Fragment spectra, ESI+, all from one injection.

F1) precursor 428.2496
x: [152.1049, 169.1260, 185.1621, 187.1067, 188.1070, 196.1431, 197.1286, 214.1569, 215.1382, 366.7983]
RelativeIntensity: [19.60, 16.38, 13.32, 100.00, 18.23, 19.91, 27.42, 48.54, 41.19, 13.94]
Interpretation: No confident formula. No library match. Elutes at 1.5 min.

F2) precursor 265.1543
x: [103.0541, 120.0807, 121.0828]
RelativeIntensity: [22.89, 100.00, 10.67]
annotation: ["C8H7+", "C8H10N+", null]
Interpretation: Likely Phenylalanylvaline, CC(C)C(NC(=O)C(N)Cc1ccccc1)C(=O)O or a close isomer (C14H20N2O3, [M+H]+). Elutes at 1.6 min.
Chance of each structure for C14H20N2O3 [M+H]+: 0.75 Phenylalanylvaline, CC(C)C(NC(=O)C(N)Cc1ccccc1)C(=O)O | 0.25 not listed

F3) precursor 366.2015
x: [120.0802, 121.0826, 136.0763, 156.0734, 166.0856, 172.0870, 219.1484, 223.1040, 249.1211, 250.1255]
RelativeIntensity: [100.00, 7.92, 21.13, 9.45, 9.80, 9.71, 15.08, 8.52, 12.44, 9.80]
annotation: ["C8H10N+", null, "C8H10NO+", null, "C9H12NO2+", "C10H10N3+", "C13H19N2O+", null, "C13H17N2O3+", null]
Interpretation: Best ion formula, uncertain: C18H28N3O5+. Elutes at 1.6 min.
Chance of each structure for C18H27N3O5 [M+H]+: 0.10 Val-Phe-Thr, CC(C)C(N)C(=O)NC(Cc1ccccc1)C(=O)NC(C(=O)O)C(C)O | 0.04 Thr-Phe-Val, CC(C)C(NC(=O)C(Cc1ccccc1)NC(=O)C(N)C(C)O)C(=O)O | 0.86 not listed

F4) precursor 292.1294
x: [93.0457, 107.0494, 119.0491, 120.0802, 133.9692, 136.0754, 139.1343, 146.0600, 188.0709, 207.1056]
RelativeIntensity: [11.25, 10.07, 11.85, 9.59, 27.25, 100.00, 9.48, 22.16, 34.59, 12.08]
annotation: [null, "C7H7O+", "C8H7O+", "C8H10N+", null, "C8H10NO+", null, "C9H8NO+", "C11H10NO2+", null]
Interpretation: C14H18N3O4+; most likely C14H17N3O4 as [M+H]+. No structure assigned. This scan alone may not settle the call. Elutes at 1.6 min.
Chance of each structure for C14H17N3O4 [M+H]+: 0.15 NC(CO)C(=O)NC(Cc1c[nH]c2ccccc12)C(=O)O | 0.03 CC(NNC(Cc1c[nH]c2ccccc12)C(=O)O)C(=O)O | 0.82 not listed

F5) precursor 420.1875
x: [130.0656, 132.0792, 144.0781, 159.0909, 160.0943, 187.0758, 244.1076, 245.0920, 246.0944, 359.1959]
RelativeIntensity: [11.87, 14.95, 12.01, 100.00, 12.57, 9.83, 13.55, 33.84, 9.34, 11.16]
annotation: ["C9H8N+", "C9H10N+", null, "C10H11N2+", null, "C12H11O2+", "C13H14N3O2+", "C13H13N2O3+", null, "C18H25N5O3+•"]
Interpretation: C19H26N5O6+; most likely C19H25N5O6 as [M+H]+. No structure assigned. This scan alone may not settle the call. Elutes at 2.0 min.

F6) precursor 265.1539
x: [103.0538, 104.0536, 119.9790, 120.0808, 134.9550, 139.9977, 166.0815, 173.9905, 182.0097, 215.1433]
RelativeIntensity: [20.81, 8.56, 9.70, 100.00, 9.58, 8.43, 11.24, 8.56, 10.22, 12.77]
annotation: ["C8H7+", null, null, "C8H10N+", null, null, null, null, null, null]
Interpretation: C14H21N2O3+; most likely C14H20N2O3 as [M+H]+. No structure assigned. Elutes at 2.1 min.

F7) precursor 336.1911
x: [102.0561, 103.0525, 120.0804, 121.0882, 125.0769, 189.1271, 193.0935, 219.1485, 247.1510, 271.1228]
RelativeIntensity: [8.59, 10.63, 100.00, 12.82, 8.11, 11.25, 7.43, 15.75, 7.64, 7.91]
annotation: [null, null, "C8H10N+", "C8H11N+•", null, "C13H17O+", null, "C13H19N2O+", null, null]
Interpretation: Best ion formula, uncertain: C17H26N3O4+. Elutes at 2.1 min.
Chance of each structure for C17H25N3O4 [M+H]+: 0.21 Phe-Val-Ala, CC(NC(=O)C(NC(=O)C(N)Cc1ccccc1)C(C)C)C(=O)O | 0.05 Phe-Gly-Leu, CC(C)CC(NC(=O)CNC(=O)C(N)Cc1ccccc1)C(=O)O | 0.04 Phe-Ala-Val, CC(NC(=O)C(N)Cc1ccccc1)C(=O)NC(C(=O)O)C(C)C | 0.70 not listed

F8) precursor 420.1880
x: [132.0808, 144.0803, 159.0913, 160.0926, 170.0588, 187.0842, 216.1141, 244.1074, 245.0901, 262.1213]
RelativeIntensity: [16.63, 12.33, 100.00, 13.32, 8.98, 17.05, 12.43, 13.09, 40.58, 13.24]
annotation: ["C9H10N+", "C10H10N+", "C10H11N2+", null, "C11H8NO+", null, "C14H16O2+•", "C13H14N3O2+", "C13H13N2O3+", null]
Interpretation: C19H26N5O6+; most likely C19H25N5O6 as [M+H]+. No structure assigned. This scan alone may not settle the call. Elutes at 2.1 min.
Chance of each structure for C19H25N5O6 [M+H]+: 0.07 CC(O)C(N)C(=O)NCC(=O)NC(Cc1c[nH]c2ccccc12)C(=O)NCC(=O)O (in silico) | 0.03 CC(O)C(NC(=O)CN)C(=O)NC(Cc1c[nH]c2ccccc12)C(=O)NCC(=O)O (in silico) | 0.90 not listed

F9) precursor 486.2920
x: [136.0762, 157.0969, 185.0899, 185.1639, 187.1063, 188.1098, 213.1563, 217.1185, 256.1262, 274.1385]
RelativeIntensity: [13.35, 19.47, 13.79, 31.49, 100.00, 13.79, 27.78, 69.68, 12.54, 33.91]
annotation: ["C8H10NO+", "C7H13N2O2+", "C6H11N5O2+•", "C10H21N2O+", "C8H15N2O3+", null, null, "C9H17N2O4+", null, "C11H20N3O5+"]
Interpretation: C22H40N5O7+; most likely C22H39N5O7 as [M+H]+. No structure assigned. This scan alone may not settle the call. Elutes at 2.2 min.
Chance of each structure for C22H39N5O7 [M+H]+: 0.25 CC(C)CC(NC(=O)C(N)C(C)C)C(=O)NC(CO)C(=O)N1CCCC1C(=O)NC(C)C(=O)O | 0.04 CCC(C)C(NC(=O)C(N)C(C)C)C(=O)NC(CO)C(=O)N1CCCC1C(=O)NC(C)C(=O)O (in silico) | 0.71 not listed

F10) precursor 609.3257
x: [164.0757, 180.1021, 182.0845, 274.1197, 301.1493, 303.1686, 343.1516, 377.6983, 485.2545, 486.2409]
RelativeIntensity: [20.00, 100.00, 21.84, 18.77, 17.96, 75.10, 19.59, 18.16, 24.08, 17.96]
annotation: [null, "C10H14NO2+", "C12H10N2+•", null, "C12H21N4O5+", "C17H23N2O3+", null, null, null, "C31H34O5+•"]
Interpretation: Best ion formula, uncertain: C33H45N4O7+. This scan alone may not settle the call. Elutes at 3.3 min.

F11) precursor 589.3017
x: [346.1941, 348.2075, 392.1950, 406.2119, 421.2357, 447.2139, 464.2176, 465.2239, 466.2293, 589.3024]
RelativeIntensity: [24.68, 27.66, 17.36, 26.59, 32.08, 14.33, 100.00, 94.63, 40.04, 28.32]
annotation: ["C15H28N3O6+", "C22H26N3O+", "C23H26N3O3+", "C24H28N3O3+", null, "C28H31O5+", null, "C28H33O6+", null, "precursor"]
Interpretation: C33H41N4O6+; most likely C33H40N4O6 as [M+H]+. No structure assigned. Elutes at 3.4 min.
Chance of each structure for C33H40N4O6 [M+H]+: 0.13 CC=C1C(=CC2=NC(=Cc3[nH]c(CC4NC(=O)C(CC)=C4C)c(C)c3CCC(=O)O)C(CCC(=O)O)=C2C)NC(=O)C1C (in silico) | 0.87 not listed

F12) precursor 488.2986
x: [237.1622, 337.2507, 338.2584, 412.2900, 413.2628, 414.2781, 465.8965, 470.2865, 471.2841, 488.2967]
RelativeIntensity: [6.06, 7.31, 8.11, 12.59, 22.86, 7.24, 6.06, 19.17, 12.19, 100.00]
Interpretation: [M+Na]+ of C26H43NO6; a weak lead is glycocholic acid, CC(CCC(=O)NCC(=O)O)C1CCC2C3C(O)CC4CC(O)CCC4(C)C3CC(O)C12C or something close to it. Elutes at 3.6 min.

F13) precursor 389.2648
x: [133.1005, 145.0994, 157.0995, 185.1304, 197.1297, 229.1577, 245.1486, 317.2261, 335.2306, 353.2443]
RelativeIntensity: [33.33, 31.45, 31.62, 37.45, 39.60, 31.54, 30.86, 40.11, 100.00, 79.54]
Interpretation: The ion is C24H37O4+. This scan alone may not settle the call. Some main peaks are unassigned, so the spectrum may be mixed. Elutes at 3.7 min.

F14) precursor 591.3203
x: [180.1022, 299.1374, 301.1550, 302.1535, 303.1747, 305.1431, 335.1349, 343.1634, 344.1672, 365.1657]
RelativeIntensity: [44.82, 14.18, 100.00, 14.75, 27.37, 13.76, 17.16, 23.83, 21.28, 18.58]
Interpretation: No confident formula. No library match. Elutes at 3.8 min.

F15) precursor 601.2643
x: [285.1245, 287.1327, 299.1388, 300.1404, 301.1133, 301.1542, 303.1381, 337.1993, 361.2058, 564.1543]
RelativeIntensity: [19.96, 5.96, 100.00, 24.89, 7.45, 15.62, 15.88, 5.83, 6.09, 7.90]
annotation: [null, "C11H19N4O5+", "C17H19N2O3+", null, "C11H17N4O6+", "C17H21N2O3+", "C21H19O2+", null, null, null]
Interpretation: Best ion formula, uncertain: C33H37N4O7+. Elutes at 4.0 min.

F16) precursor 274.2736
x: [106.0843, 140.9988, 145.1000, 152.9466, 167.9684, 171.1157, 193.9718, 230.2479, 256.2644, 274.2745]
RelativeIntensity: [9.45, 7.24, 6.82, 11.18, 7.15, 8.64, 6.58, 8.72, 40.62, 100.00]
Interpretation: The ion is C16H36NO2+. Elutes at 4.1 min.

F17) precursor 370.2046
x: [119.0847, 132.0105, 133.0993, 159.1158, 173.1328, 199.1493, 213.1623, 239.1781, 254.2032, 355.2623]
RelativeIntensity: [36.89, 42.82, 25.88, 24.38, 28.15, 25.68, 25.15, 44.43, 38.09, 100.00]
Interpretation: Low-mass fragments fit 173.1328 C13H17+, 159.1158 C12H15+, 119.0847 C9H11+. No confident formula. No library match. Elutes at 4.2 min.

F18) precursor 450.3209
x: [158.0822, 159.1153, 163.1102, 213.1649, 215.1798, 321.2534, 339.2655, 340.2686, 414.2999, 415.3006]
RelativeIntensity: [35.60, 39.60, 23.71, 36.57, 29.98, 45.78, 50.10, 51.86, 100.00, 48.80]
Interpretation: The ion is C26H44NO5+. This scan alone may not settle the call. Elutes at 4.3 min.

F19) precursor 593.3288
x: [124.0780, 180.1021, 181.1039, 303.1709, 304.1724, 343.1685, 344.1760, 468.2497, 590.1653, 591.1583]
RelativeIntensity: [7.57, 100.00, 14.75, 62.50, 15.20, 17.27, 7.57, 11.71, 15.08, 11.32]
annotation: [null, "C10H14NO2+", null, "C17H23N2O3+", null, "C24H23O2+", "C22H22N3O+", null, null, null]
Interpretation: C33H45N4O6+; most likely C33H44N4O6 as [M+H]+. No structure assigned. Elutes at 4.4 min.
Chance of each structure for C33H44N4O6 [M+H]+: 0.47 Urobilinogen, CCC1=C(C)C(Cc2[nH]c(Cc3[nH]c(CC4NC(=O)C(C)=C4CC)c(C)c3CCC(=O)O)c(CCC(=O)O)c2C)NC1=O | 0.53 not listed

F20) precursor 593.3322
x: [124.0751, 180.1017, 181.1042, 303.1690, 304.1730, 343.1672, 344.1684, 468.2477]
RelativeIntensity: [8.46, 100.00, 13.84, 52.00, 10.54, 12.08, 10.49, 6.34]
annotation: ["C7H10NO+", "C10H14NO2+", null, "C17H23N2O3+", null, "C24H23O2+", "C14H24N4O6+•", "C26H34N3O5+"]
Interpretation: [M+H]+ of C33H44N4O6; a weak lead is Urobilinogen, CCC1=C(C)C(Cc2[nH]c(Cc3[nH]c(CC4NC(=O)C(C)=C4CC)c(C)c3CCC(=O)O)c(CCC(=O)O)c2C)NC1=O or something close to it. Elutes at 4.4 min.
Chance of each structure for C33H44N4O6 [M+H]+: 0.48 Urobilinogen, CCC1=C(C)C(Cc2[nH]c(Cc3[nH]c(CC4NC(=O)C(C)=C4CC)c(C)c3CCC(=O)O)c(CCC(=O)O)c2C)NC1=O | 0.06 CCC1=C(C)C(Cc2[nH]c(Cc3[nH]c(CC4NC(=O)C(CC)=C4C)c(C)c3CCC(=O)O)c(CCC(=O)O)c2C)NC1=O | 0.46 not listed

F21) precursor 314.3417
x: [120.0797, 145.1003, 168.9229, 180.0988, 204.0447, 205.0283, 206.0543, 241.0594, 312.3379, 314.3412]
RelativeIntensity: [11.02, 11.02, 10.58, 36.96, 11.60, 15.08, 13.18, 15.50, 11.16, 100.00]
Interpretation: No confident formula. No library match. Elutes at 4.4 min.

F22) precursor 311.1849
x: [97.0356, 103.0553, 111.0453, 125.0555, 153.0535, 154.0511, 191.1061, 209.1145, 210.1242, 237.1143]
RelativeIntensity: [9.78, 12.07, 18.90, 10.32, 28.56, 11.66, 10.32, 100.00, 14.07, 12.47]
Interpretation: Best ion formula, uncertain: C17H27O5+. Some main peaks are unassigned, so the spectrum may be mixed. Elutes at 4.5 min.

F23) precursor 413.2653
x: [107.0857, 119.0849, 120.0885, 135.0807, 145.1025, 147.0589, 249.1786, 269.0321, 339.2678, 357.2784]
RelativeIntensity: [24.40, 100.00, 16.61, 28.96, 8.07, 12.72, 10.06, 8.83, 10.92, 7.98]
annotation: ["C8H11+", "C9H11+", null, "C9H11O+", null, null, null, null, "C24H35O+", null]
Interpretation: C24H38NaO4+; most likely C24H38O4 as [M+Na]+. No structure assigned. This scan alone may not settle the call. Elutes at 4.8 min.
Chance of each structure for C24H38O4 [M+Na]+: 0.18 CC(CCC(=O)O)C1CCC2C3CC(=O)C4CC(O)CCC4(C)C3CCC12C | 0.10 7alpha-hydroxy-3-oxo-5beta-cholan-24-oate, CC(CCC(=O)O)C1CCC2C3C(O)CC4CC(=O)CCC4(C)C3CCC12C | 0.10 12alpha-hydroxy-3-oxo-5beta-cholan-24-oate, CC(CCC(=O)O)C1CCC2C3CCC4CC(=O)CCC4(C)C3CC(O)C12C | 0.62 not listed

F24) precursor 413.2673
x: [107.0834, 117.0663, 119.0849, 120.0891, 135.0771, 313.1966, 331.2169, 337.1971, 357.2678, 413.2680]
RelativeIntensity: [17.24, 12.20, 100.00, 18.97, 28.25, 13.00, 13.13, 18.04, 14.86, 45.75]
annotation: [null, null, "C9H11+", null, "C7H12NaO+", null, null, null, null, "precursor"]
Interpretation: C24H38NaO4+; most likely C24H38O4 as [M+Na]+. No structure assigned. This scan alone may not settle the call. Elutes at 4.8 min.
Chance of each structure for C24H38O4 [M+Na]+: 0.18 CC(CCC(=O)O)C1CCC2C3CC(=O)C4CC(O)CCC4(C)C3CCC12C | 0.10 7alpha-hydroxy-3-oxo-5beta-cholan-24-oate, CC(CCC(=O)O)C1CCC2C3C(O)CC4CC(=O)CCC4(C)C3CCC12C | 0.10 12alpha-hydroxy-3-oxo-5beta-cholan-24-oate, CC(CCC(=O)O)C1CCC2C3CCC4CC(=O)CCC4(C)C3CC(O)C12C | 0.62 not listed

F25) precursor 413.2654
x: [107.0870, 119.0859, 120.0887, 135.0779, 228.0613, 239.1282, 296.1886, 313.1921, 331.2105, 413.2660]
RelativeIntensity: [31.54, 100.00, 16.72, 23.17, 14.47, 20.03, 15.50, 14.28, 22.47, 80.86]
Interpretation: Best ion formula, uncertain: C24H38NaO4+. Elutes at 4.8 min.

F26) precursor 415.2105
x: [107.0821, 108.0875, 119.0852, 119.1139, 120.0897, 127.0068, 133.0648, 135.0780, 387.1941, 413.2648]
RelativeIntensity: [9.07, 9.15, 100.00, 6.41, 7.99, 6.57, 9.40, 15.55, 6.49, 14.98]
annotation: [null, null, "C9H11+", null, null, null, "C9H9O+", null, null, null]
Interpretation: C24H31O6+; most likely C24H30O6 as [M+H]+. No structure assigned. Elutes at 4.9 min.

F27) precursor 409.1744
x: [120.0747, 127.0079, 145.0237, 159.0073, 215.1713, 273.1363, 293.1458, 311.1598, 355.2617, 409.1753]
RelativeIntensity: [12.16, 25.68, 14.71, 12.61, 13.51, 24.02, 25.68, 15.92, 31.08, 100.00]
annotation: [null, null, "C4H5N2O4+", null, null, null, "C13H22N2NaO4+", null, null, "precursor"]
Interpretation: Best ion formula, uncertain: C21H26N2NaO5+. Another ion of the same compound would help confirm this. Elutes at 4.9 min.

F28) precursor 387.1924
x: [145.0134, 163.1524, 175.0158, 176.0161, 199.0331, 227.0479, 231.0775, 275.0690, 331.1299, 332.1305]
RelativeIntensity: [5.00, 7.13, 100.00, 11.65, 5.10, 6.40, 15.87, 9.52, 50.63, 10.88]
annotation: [null, null, "C6H8O4P+", null, null, null, "C10H16O4P+", "C11H16O6P+", "C15H24O6P+", null]
Interpretation: Best ion formula, uncertain: C19H32O6P+. Elutes at 4.9 min.
Chance of each structure for C19H31O6P [M+H]+: 0.18 CC(C)(C)c1ccc(OP2(=O)OCC(CO)(CO)CO2)c(C(C)(C)C)c1 (in silico) | 0.82 not listed

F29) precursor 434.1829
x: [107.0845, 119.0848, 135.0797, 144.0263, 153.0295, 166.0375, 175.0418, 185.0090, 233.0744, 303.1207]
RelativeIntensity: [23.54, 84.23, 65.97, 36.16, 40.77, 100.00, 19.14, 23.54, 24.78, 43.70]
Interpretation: Low-mass fragments fit 119.0848 C9H11+. No confident formula. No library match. Elutes at 5.5 min.

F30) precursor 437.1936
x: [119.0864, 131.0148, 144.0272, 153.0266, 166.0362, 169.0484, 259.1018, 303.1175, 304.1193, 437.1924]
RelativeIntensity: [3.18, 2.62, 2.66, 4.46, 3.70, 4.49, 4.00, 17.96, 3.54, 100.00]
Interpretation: Best ion formula, uncertain: C24H30NaO6+. This scan alone may not settle the call. Elutes at 5.6 min.

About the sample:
Source: Homo sapiens
MS platform: maXis
Preparation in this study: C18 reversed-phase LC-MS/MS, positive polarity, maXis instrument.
Clinical group: inflammatory bowel disease
Material: stool
Method: C18 LC-MS/MS, positive mode, maXis
Project: IBD Biobank Stool Samples - C18-LC-MS/MS Positive Polarity
Keywords: Human, IBD, Stool
MassIVE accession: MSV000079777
